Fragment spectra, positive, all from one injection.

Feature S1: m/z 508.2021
Intense, above 25% of base peak	120.0809 [C8H10N+] 166.0861 [C9H12NO2+]
Moderate, 5-25%	136.0635 167.0896 121.0843
Faint, below 5%	149.0616 103.0553
Identity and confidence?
Ion formula probably C21H34NO13+. This ion alone may not settle the call. Eluted at 0.6 min.

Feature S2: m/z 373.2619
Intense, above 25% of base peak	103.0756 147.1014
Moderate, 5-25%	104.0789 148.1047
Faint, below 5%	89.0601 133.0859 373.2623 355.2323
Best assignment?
[M+NH4]+ of C16H34O8, probably COCCOCCOCCOCCOCCOCCOCCOC. Likely class: Organooxygen compounds. What was isolated is the M+1 isotope of that ion. Eluted at 2.6 min.

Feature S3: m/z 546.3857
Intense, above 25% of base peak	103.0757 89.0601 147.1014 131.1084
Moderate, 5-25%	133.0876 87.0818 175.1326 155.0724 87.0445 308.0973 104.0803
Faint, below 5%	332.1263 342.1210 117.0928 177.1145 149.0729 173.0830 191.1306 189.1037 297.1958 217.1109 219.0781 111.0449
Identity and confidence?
Small ions: 103.0757 C5H11O2+, 89.0601 C4H9O2+, 87.0445 C4H7O2+. Commonly read as 89.0601 (polyethylene glycol unit), though other structures fit. Eluted at 4.3 min.

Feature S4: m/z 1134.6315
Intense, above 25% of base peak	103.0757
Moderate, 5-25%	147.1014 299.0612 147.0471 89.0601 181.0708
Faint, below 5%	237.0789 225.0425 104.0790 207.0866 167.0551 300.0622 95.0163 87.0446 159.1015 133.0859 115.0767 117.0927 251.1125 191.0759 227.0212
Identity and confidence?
Small ions: 103.0757 C5H11O2+, 89.0601 C4H9O2+. Eluted at 8.7 min.

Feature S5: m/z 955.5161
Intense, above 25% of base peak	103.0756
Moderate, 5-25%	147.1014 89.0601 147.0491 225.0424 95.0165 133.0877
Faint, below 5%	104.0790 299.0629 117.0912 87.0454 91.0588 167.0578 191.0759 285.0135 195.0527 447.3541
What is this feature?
Small ions: 103.0756 C5H11O2+, 89.0601 C4H9O2+. Eluted at 10.6 min.

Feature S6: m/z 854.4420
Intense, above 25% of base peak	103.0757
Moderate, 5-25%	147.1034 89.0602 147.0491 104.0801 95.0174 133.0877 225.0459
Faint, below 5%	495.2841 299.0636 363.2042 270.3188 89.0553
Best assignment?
Small ions: 103.0757 C5H11O2+, 89.0602 C4H9O2+. Eluted at 10.8 min.

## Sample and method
Sample origin: Homo sapiens
Mass spectrometer: Q Exactive
Preparation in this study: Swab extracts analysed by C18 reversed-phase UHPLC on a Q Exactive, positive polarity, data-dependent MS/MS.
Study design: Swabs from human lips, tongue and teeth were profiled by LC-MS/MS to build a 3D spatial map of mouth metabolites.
Method: C18 RP-UHPLC, Q Exactive, positive mode
Material: mouth swab
Project: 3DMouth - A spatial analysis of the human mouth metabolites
